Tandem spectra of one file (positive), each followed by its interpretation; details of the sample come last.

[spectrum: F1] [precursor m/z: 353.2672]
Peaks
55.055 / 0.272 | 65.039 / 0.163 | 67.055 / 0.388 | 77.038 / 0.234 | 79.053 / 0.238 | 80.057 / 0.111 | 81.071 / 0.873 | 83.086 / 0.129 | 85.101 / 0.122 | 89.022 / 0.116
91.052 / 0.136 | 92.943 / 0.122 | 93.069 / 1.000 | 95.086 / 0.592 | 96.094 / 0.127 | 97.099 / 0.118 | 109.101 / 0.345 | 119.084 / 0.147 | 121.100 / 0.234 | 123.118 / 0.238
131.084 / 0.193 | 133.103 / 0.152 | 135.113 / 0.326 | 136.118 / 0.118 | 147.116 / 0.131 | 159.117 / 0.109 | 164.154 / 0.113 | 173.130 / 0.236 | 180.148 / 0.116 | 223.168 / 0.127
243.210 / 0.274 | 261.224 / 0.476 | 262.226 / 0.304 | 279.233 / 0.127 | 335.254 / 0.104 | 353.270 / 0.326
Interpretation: Likely the lipid MG 18:3 (C21H36O4, [M+H]+). RT 960 s.
Fragment ions: 55.055 = C4H7+; 65.039 = C5H5+; 77.038 = C6H5+; 79.053 = C6H7+; 81.071 = C6H9+; 83.086 = C6H11+; 85.101 = C6H13+; 93.069 = C7H9+; 109.101 = C8H13+; 119.084 = C9H11+; 121.100 = C9H13+; 131.084 = C10H11+; 147.116 = C11H15+; 159.117 = C12H15+; 223.168 = C14H23O2+; 243.210 = C18H27+; 279.233 = C18H31O2+ (C3H6O2 lost); 353.270 = C21H37O4+ precursor

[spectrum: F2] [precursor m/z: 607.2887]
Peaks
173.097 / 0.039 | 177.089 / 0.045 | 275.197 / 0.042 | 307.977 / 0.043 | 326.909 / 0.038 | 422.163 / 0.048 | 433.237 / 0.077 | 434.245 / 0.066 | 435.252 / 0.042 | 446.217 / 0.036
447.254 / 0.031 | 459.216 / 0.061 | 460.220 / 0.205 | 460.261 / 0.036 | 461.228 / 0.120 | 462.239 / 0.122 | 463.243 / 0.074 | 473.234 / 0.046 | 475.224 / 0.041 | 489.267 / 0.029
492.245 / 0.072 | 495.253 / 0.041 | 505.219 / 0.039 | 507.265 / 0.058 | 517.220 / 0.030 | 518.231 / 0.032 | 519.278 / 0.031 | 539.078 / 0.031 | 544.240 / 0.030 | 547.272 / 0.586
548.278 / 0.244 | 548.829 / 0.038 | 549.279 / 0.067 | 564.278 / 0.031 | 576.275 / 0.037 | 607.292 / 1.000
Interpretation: Best ion formula, uncertain: C36H39N4O5+. RT 1242 s.
Fragment ions: 275.197 = C13H27N2O4+; 460.220 = C27H30N3O4+; 461.228 = C27H31N3O4+•; 462.239 = C27H32N3O4+; 463.243 = C27H33N3O4+•; 489.267 = C32H33N4O+; 507.265 = C33H35N2O3+; 517.220 = C32H29N4O3+ (C4H10O2 lost); 518.231 = C34H32NO4+ (C2H7N3O lost); 547.272 = C34H35N4O3+ (C2H4O2 lost); 607.292 = C36H39N4O5+ precursor

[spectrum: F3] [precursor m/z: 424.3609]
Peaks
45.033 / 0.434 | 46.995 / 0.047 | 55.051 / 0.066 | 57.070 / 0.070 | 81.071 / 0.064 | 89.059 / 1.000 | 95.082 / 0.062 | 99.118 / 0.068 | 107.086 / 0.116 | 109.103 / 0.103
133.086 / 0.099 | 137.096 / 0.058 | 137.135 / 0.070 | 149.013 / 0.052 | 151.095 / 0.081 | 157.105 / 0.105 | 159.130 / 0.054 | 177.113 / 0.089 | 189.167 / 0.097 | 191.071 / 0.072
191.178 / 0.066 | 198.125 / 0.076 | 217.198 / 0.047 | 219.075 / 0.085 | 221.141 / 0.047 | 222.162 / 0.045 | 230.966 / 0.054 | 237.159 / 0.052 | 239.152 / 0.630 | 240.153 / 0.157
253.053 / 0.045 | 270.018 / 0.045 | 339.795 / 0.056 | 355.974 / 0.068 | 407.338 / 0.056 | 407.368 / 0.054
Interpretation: [M+NH4]+ of C22H46O6; probably Laureth-5, CCCCCCCCCCCCOCCOCCOCCOCCOCCO or a near isomer. RT 1306 s.
Possible structures for C22H46O6 [M+NH4]+ (probability): Laureth-5, CCCCCCCCCCCCOCCOCCOCCOCCOCCO (79%); not listed (21%)
Fragment ions: 45.033 = C2H5O+; 57.070 = C4H9+; 81.071 = C6H9+; 107.086 = C8H11+; 137.096 = C9H13O+; 191.178 = C14H23+; 407.338 = C22H47O6+ (NH3 lost)

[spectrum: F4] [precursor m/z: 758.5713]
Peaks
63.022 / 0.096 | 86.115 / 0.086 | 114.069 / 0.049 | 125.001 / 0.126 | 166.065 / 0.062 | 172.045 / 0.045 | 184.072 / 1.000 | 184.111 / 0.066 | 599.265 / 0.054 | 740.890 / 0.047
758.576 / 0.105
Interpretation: Likely formula C42H80NO8P ([M+H]+, ion C42H81NO8P+). RT 1098 s.
Fragment ions: 166.065 = C12H8N+; 184.072 = C5H15NO4P+; 184.111 = C13H14N+; 758.576 = C42H81NO8P+ precursor

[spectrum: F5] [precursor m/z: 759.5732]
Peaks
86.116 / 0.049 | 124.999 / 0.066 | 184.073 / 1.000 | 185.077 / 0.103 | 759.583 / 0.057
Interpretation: Likely the lipid PC 34:2 (C42H80NO8P, [M+H]+). The selected precursor is its M+1 isotope peak. RT 1271 s.

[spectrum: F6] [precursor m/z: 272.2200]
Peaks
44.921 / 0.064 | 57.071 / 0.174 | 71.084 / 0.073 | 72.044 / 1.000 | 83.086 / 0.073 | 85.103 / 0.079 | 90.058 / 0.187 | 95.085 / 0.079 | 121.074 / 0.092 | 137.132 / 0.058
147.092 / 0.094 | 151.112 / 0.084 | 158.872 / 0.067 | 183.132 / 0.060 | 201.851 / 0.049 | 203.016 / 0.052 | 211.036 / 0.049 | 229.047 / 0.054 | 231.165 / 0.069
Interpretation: Tentatively 3-(dodecanoylamino)propanoic acid, CCCCCCCCCCCC(=O)NCCC(=O)O or a related isomer (C15H29NO3, [M+H]+). RT 1188 s.
Possible structures for C15H29NO3 [M+H]+ (probability): 3-(dodecanoylamino)propanoic acid, CCCCCCCCCCCC(=O)NCCC(=O)O (58%); not listed (42%)
Fragment ions: 57.071 = C4H9+; 72.044 = C3H6NO+; 83.086 = C6H11+; 95.085 = C7H11+; 137.132 = C10H17+

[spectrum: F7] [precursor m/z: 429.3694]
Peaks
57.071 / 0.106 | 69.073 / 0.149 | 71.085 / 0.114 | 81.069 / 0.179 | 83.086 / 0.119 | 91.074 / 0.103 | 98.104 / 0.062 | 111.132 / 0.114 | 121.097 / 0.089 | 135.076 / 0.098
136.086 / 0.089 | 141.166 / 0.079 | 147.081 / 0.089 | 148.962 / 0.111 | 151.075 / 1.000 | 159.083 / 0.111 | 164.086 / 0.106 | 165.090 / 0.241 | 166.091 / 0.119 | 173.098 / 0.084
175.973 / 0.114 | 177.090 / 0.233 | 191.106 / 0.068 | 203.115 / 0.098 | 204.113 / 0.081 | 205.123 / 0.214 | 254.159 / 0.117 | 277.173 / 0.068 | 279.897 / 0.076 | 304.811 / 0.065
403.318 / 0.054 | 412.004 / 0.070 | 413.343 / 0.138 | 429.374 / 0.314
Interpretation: Best ion formula, uncertain: C29H49O2+. RT 1256 s.
Fragment ions: 71.085 = C5H11+; 81.069 = C6H9+; 83.086 = C6H11+; 91.074 = C4H11O2+; 151.075 = C9H11O2+; 165.090 = C10H13O2+; 177.090 = C11H13O2+; 191.106 = C12H15O2+; 205.123 = C13H17O2+; 413.343 = C28H45O2+ (CH4 lost); 429.374 = C29H49O2+ precursor

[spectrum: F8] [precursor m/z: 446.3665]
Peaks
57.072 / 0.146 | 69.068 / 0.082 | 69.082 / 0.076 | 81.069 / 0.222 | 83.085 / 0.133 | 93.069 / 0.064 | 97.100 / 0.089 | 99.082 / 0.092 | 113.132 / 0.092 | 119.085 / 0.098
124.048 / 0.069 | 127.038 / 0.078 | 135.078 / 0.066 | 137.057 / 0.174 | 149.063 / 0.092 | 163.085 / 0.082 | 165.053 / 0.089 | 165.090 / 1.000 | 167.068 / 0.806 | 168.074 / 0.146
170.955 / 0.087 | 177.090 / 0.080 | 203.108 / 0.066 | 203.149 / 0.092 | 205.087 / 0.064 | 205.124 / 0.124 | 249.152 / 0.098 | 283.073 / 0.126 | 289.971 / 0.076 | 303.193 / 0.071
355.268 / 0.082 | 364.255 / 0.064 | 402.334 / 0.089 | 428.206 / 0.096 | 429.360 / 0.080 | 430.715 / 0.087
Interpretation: Low-mass fragments fit 119.085 C9H11+, 113.132 C8H17+, 93.069 C7H9+, 83.085 C6H11+, 81.069 C6H9+. RT 1191 s.

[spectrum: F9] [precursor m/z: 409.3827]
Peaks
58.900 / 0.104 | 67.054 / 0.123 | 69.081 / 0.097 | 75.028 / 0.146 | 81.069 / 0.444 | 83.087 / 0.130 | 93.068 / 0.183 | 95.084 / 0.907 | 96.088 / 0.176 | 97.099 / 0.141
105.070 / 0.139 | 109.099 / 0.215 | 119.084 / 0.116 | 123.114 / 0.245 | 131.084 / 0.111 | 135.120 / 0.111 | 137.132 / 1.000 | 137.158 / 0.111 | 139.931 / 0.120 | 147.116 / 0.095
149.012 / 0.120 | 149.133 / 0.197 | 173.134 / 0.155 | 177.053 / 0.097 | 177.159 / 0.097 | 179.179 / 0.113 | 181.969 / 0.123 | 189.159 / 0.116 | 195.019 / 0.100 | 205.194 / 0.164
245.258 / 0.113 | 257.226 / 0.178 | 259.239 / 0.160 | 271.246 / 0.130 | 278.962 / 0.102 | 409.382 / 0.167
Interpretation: Best ion formula, uncertain: C30H49+. RT 1091 s.

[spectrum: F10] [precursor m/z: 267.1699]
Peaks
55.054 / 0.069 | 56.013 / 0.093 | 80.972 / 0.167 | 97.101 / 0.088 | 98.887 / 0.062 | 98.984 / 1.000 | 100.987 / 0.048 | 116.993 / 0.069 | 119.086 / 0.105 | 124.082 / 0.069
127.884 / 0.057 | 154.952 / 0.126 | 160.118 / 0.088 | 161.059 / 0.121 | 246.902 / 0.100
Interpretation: Composition C12H28O4P+; not identified further. Likely class: Organic phosphoric acids and derivatives. This scan alone may not settle the call. RT 1118 s.
Possible structures for C12H27O4P [M+H]+ (probability): Tributyl phosphate, CCCCOP(=O)(OCCCC)OCCCC (20%); Triisobutyl phosphate, CC(C)COP(=O)(OCC(C)C)OCC(C)C (3%); not listed (77%)
Fragment ions: 55.054 = C4H7+; 97.101 = C7H13+; 98.984 = H4O4P+; 119.086 = C9H11+

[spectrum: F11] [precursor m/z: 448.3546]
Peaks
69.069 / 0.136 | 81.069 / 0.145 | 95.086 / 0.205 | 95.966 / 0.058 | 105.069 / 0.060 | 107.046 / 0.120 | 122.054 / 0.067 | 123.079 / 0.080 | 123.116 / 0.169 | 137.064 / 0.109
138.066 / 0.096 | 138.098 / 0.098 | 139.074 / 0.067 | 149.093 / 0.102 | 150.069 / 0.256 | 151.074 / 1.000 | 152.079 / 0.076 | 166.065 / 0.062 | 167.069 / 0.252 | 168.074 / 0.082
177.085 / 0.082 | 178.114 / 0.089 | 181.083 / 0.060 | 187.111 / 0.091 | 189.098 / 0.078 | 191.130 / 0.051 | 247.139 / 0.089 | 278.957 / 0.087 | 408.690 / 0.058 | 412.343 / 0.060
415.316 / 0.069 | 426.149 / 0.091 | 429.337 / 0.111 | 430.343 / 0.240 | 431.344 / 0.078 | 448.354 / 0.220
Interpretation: Losses from the precursor: H2O to 430.343. Low-mass fragments fit 138.066 C6H8N3O+, 123.116 C9H15+, 105.069 C8H9+, 95.086 C7H11+, 69.069 C5H9+. Ranked ion formulas (unconfirmed): C24H51NO4P+ 0.12. RT 1279 s.

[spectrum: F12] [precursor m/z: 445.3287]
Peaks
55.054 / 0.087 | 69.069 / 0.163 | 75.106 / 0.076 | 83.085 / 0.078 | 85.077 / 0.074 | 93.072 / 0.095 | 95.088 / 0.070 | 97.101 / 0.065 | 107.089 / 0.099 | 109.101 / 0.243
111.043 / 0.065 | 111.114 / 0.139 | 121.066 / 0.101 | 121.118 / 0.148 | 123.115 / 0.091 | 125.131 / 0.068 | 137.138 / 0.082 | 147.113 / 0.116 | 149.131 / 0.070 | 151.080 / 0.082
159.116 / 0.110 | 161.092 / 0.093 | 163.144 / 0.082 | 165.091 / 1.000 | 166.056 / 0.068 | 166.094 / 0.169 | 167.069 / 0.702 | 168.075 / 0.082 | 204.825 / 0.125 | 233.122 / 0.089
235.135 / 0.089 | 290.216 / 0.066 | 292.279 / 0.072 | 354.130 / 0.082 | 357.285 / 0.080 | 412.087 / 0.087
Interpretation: Best ion formula, uncertain: C28H45O4+. RT 1192 s.
Fragment ions: 55.054 = C4H7+; 69.069 = C5H9+; 83.085 = C6H11+; 97.101 = C7H13+; 109.101 = C8H13+; 111.043 = C6H7O2+; 159.116 = C12H15+; 165.091 = C10H13O2+; 167.069 = C9H11O3+

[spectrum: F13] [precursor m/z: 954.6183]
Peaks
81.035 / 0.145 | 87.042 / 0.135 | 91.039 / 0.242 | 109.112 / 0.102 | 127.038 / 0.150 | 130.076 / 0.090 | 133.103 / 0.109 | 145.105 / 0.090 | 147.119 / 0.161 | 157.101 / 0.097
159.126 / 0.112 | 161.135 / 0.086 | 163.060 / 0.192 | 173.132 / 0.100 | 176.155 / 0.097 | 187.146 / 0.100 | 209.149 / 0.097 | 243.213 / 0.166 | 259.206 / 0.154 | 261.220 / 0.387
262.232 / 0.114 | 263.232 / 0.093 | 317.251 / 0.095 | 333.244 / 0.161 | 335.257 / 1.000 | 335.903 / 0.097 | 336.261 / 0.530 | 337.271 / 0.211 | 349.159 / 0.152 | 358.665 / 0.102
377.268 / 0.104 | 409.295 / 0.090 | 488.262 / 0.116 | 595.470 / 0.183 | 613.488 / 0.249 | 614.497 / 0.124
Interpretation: Low-mass fragments fit 173.132 C13H17+, 157.101 C12H13+, 91.039 C3H7O3+. RT 1396 s.

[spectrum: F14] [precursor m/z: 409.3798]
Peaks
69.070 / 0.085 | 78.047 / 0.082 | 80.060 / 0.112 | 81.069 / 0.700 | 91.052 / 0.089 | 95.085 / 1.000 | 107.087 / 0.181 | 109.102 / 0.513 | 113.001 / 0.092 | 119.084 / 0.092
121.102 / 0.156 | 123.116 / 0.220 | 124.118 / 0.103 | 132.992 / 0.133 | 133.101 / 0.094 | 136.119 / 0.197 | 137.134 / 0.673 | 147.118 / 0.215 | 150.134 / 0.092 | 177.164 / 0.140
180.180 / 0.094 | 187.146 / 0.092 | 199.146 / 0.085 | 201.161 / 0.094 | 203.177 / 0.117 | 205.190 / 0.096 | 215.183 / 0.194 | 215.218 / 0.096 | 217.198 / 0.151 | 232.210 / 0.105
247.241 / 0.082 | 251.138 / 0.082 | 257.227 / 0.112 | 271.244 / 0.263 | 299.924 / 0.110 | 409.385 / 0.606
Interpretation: Low-mass fragments fit 133.101 C10H13+, 123.116 C9H15+, 121.102 C9H13+, 109.102 C8H13+, 95.085 C7H11+, 81.069 C6H9+, 69.070 C5H9+. RT 1151 s.

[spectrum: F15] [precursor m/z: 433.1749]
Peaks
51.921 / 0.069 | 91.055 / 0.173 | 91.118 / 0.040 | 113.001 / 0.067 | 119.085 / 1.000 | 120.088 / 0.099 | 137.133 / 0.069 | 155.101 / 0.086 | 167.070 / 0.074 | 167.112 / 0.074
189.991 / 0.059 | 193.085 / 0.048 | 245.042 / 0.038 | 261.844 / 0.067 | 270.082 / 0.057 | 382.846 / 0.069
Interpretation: Low-mass fragments fit 137.133 C10H17+, 119.085 C9H11+, 91.055 C7H7+. RT 1187 s.

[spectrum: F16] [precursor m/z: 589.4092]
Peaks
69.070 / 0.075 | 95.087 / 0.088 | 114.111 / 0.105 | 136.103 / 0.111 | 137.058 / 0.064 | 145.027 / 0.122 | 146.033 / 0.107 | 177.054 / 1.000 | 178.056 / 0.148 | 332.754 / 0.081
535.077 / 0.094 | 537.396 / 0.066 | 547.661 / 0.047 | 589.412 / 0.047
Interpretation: Best ion formula, uncertain: C35H57O7+. This scan alone may not settle the call. RT 1178 s.
Possible structures for C35H56O7 [M+H]+ (probability): COc1cc(C=CC(=O)OCC2COC(=O)CCCCCCCCCCCCCCCCCCCCCO2)ccc1O (22%); not listed (78%)
Fragment ions: 69.070 = C5H9+; 177.054 = C10H9O3+; 589.412 = C35H57O7+ precursor

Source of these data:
Species: Nepenthes x ventrata
Acquired on: Bruker Daltonics maXis series
Run details: material: leaf blade; time: 72 h; method: concentrated injection, positive mode; treatment: untreated (no prey); extract: polar (methanol buffer)
Study: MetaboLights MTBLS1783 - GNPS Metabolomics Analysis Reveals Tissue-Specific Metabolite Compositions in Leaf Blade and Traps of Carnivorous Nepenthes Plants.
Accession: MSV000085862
